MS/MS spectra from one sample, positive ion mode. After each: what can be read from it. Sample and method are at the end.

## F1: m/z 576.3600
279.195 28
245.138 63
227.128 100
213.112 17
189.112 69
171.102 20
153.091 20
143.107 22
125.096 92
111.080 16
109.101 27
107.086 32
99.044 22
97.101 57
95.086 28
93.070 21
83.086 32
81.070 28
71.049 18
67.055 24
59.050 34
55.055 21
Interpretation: Low-mass fragments fit 109.101 C8H13+, 107.086 C8H11+, 97.101 C7H13+, 95.086 C7H11+, 93.070 C7H9+, 83.086 C6H11+, 81.070 C6H9+, 67.055 C5H7+, 59.050 C3H7O+, 55.055 C4H7+. Observed at 226 s.

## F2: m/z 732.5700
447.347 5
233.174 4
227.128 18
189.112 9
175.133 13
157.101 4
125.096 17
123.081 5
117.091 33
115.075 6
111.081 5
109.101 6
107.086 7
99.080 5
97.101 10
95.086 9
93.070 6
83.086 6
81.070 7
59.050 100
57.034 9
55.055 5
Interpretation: Low-mass fragments fit 109.101 C8H13+, 107.086 C8H11+, 97.101 C7H13+, 95.086 C7H11+, 93.070 C7H9+, 83.086 C6H11+, 81.070 C6H9+, 59.050 C3H7O+, 57.034 C3H5O+. Candidate ion formulas, none certain: C44H79NO5P+ 0.11. Observed at 235 s.

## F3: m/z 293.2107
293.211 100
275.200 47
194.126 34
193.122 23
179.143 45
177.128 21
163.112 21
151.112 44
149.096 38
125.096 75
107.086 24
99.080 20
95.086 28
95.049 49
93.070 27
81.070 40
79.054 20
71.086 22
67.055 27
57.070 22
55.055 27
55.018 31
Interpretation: Best ion formula, uncertain: C16H30NaO3+. Another ion of the same compound would help confirm this. Observed at 244 s.
Peaks:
  293.211: C16H30NaO3+ (precursor)
  275.200: C16H28NaO2+
  179.143: C12H19O+
  151.112: C10H15O+
  149.096: C10H13O+
  107.086: C8H11+
  99.080: C6H11O+
  95.086: C7H11+
  95.049: C6H7O+
  93.070: C7H9+
  81.070: C6H9+
  79.054: C6H7+
  71.086: C5H11+
  67.055: C5H7+
  57.070: C4H9+
  55.055: C4H7+
  55.018: C3H3O+

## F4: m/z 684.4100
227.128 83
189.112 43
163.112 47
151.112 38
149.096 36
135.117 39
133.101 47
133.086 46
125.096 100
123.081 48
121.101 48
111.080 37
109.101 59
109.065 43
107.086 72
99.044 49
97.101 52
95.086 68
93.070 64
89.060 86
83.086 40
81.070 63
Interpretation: Low-mass fragments fit 135.117 C10H15+, 133.101 C10H13+, 109.101 C8H13+, 107.086 C8H11+, 97.101 C7H13+, 95.086 C7H11+, 93.070 C7H9+, 89.060 C4H9O2+, 83.086 C6H11+, 81.070 C6H9+. Commonly read as 89.060 (polyethylene glycol unit), though other structures fit. Candidate ion formulas, none certain: C39H58NO9+ 0.10. Observed at 245 s.

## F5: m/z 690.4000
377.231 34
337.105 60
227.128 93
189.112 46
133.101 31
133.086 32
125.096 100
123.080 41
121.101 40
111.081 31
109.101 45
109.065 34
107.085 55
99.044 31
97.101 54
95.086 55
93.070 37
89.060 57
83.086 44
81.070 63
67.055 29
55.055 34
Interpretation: Low-mass fragments fit 133.101 C10H13+, 109.101 C8H13+, 107.085 C8H11+, 97.101 C7H13+, 95.086 C7H11+, 93.070 C7H9+, 89.060 C4H9O2+, 83.086 C6H11+, 81.070 C6H9+, 67.055 C5H7+, 55.055 C4H7+. Commonly read as 89.060 (polyethylene glycol unit), though other structures fit. Observed at 230 s.

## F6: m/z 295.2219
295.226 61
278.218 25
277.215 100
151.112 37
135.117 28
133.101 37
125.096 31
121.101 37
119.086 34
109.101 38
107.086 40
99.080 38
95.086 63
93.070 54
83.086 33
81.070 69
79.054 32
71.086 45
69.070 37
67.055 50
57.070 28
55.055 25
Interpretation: Low-mass fragments fit 135.117 C10H15+, 133.101 C10H13+, 119.086 C9H11+, 109.101 C8H13+, 107.086 C8H11+, 95.086 C7H11+, 93.070 C7H9+, 83.086 C6H11+, 81.070 C6H9+, 79.054 C6H7+, 71.086 C5H11+, 69.070 C5H9+, 67.055 C5H7+, 57.070 C4H9+, 55.055 C4H7+. Observed at 220 s.

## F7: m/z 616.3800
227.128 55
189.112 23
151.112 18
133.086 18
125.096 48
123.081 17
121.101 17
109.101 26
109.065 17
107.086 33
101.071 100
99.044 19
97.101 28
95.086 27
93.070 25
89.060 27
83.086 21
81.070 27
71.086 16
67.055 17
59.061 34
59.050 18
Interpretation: Low-mass fragments fit 109.101 C8H13+, 107.086 C8H11+, 101.071 C4H9N2O+, 97.101 C7H13+, 95.086 C7H11+, 93.070 C7H9+, 89.060 C4H9O2+, 83.086 C6H11+, 81.070 C6H9+, 71.086 C5H11+, 67.055 C5H7+, 59.061 C2H7N2+, 59.050 C3H7O+. Commonly read as 89.060 (polyethylene glycol unit), though other structures fit. Observed at 244 s.

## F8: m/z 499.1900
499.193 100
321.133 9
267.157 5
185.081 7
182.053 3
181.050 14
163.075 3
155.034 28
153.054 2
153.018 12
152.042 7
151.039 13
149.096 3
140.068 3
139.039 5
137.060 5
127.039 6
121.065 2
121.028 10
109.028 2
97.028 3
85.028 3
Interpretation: C25H32NaO9+; most likely C25H32O9 as [M+Na]+. No structure assigned. Another ion of the same compound would help confirm this. Observed at 121 s.
Peaks:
  499.193: C25H32NaO9+ (precursor)
  267.157: C13H24NaO4+
  185.081: C9H13O4+
  181.050: C9H9O4+
  163.075: C10H11O2+
  155.034: C7H7O4+
  153.054: C8H9O3+
  153.018: C7H5O4+
  151.039: C8H7O3+
  149.096: C10H13O+
  139.039: C7H7O3+
  137.060: C8H9O2+
  127.039: C6H7O3+
  121.065: C8H9O+
  121.028: C7H5O2+
  109.028: C6H5O2+
  97.028: C5H5O2+
  85.028: C4H5O2+

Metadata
Organism: Homo sapiens
MS platform: Q Exactive
Extract: ethanol-water (9:1)
Time: day 7
Material: arm skin swab
Method: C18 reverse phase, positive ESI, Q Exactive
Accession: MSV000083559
